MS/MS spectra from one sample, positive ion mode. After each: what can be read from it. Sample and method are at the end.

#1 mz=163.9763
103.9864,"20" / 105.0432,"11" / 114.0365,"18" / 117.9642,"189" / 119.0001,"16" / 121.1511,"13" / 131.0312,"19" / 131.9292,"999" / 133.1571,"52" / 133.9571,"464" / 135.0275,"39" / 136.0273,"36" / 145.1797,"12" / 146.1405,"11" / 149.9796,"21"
Reads as inorganic or metal-containing ion. A better scan would help confirm this. Elutes at 18.9 min.

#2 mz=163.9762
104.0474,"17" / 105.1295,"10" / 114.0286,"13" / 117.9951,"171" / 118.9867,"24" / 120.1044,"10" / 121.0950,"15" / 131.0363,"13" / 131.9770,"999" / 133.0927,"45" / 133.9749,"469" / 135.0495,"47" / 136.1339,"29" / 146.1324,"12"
Reads as inorganic or metal-containing ion. A better scan would help confirm this. Elutes at 18.9 min.

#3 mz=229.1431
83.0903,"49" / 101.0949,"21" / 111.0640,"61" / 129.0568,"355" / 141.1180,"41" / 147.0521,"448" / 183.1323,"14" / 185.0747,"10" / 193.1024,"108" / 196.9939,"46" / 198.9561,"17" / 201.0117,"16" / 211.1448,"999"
Ion formula probably C12H21O4+. A better scan would help confirm this. Much of the strong signal is not assigned to this ion. Elutes at 18.9 min.

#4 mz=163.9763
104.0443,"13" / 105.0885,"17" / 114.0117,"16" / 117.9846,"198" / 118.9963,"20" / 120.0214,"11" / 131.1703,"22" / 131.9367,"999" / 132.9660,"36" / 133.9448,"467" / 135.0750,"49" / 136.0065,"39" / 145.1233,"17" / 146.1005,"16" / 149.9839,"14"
Reads as inorganic or metal-containing ion. A better scan would help confirm this. Elutes at 19.0 min.

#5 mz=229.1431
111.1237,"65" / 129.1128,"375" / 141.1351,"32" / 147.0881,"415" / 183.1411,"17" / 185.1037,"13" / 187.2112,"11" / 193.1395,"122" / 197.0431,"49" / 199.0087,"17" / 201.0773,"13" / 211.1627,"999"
Ion formula probably C12H21O4+. A better scan would help confirm this. Much of the strong signal is not assigned to this ion. Elutes at 19.0 min.

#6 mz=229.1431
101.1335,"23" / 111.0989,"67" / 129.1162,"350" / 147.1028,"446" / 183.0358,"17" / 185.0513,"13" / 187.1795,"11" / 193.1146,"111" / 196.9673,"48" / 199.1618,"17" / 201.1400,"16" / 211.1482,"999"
The ion is C12H21O4+. A better scan would help confirm this. Much of the strong signal is not assigned to this ion. Elutes at 19.0 min.

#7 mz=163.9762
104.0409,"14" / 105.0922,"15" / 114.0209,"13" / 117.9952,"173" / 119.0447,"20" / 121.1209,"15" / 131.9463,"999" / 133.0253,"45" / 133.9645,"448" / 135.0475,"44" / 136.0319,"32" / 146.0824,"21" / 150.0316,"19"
Reads as inorganic or metal-containing ion. A better scan would help confirm this. Elutes at 19.0 min.

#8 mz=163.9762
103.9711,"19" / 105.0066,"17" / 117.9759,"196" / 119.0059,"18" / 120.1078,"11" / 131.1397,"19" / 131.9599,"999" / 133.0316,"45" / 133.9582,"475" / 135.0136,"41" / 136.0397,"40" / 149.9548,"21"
Reads as inorganic or metal-containing ion. Elutes at 19.0 min.

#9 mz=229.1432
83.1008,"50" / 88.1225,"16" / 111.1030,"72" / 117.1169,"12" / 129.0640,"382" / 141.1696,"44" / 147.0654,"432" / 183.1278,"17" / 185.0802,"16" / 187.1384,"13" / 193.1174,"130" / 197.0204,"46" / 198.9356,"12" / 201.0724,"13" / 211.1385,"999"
Ion formula probably C12H21O4+. A better scan would help confirm this. Much of the strong signal is not assigned to this ion. Elutes at 19.0 min.

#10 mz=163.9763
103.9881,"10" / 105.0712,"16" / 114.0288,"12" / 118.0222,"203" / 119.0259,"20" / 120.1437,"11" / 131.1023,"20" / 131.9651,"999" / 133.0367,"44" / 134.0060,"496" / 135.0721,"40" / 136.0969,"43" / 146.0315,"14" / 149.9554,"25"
Reads as iron adduct ion (FeC3H8O4+). A better scan would help confirm this. Elutes at 19.0 min.

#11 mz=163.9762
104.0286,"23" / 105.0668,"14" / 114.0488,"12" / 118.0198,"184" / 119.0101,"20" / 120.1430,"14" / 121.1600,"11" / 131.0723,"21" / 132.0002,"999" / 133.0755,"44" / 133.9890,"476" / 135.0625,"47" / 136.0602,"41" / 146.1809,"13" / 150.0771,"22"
Reads as inorganic or metal-containing ion. A better scan would help confirm this. Elutes at 19.0 min.

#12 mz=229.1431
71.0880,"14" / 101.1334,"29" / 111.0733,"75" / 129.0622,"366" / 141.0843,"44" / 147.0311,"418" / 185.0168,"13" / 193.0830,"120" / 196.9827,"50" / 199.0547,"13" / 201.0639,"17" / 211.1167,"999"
Ion formula probably C12H21O4+. A better scan would help confirm this. Much of the strong signal is not assigned to this ion. Elutes at 19.0 min.

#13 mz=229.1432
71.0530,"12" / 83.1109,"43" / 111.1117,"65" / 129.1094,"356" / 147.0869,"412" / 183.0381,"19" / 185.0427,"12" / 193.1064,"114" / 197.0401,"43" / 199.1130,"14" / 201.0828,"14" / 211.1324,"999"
Ion C12H21O4+, likely [M+H]+ of C12H20O4; structure open. A better scan would help confirm this. Elutes at 19.0 min.
Assigned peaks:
211.1324: C12H19O3+

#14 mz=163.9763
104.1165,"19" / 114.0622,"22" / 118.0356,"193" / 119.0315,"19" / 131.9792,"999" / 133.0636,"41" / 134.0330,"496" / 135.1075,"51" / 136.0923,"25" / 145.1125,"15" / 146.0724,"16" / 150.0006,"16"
Reads as inorganic or metal-containing ion. A better scan would help confirm this. Elutes at 19.0 min.

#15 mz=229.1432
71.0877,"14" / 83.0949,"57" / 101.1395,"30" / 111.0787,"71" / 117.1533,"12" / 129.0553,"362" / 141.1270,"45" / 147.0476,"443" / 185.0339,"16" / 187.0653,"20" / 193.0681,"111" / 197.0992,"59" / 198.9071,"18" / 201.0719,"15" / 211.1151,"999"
Ion formula probably C12H21O4+. A better scan would help confirm this. Much of the strong signal is not assigned to this ion. Elutes at 19.1 min.

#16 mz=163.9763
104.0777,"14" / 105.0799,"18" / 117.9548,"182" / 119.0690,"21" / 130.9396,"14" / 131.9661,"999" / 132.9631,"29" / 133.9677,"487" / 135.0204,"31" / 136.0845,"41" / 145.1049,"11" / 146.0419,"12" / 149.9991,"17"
Reads as inorganic or metal-containing ion. A better scan would help confirm this. Elutes at 19.1 min.

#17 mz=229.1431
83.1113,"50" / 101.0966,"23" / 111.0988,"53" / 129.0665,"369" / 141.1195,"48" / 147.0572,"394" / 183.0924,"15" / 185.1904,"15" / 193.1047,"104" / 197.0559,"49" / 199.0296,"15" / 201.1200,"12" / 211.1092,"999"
The ion is C12H21O4+. A better scan would help confirm this. Much of the strong signal is not assigned to this ion. Elutes at 19.1 min.

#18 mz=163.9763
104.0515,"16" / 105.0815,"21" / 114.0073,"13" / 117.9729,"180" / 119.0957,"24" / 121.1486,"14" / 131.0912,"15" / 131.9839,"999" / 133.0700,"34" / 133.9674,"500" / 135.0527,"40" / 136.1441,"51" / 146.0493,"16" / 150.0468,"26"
Reads as nickel adduct ion (NiC7H6O+). A better scan would help confirm this. Elutes at 19.1 min.

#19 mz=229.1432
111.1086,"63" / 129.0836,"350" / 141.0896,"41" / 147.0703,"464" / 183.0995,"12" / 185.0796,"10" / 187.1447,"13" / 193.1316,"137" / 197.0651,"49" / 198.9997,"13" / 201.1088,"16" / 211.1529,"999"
The ion is C12H21O4+. A better scan would help confirm this. Much of the strong signal is not assigned to this ion. Elutes at 19.1 min.

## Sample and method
Species: Homo sapiens
MS platform: LTQ Orbitrap Velos (Thermo Scientific)
Preparation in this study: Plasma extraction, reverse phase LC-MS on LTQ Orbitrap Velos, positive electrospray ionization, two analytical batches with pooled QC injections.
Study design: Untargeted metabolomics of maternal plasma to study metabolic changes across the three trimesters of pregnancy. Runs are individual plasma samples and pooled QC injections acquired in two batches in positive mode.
Material: maternal plasma
Data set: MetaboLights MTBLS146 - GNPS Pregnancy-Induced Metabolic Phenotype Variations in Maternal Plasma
Keywords: Homo sapiens
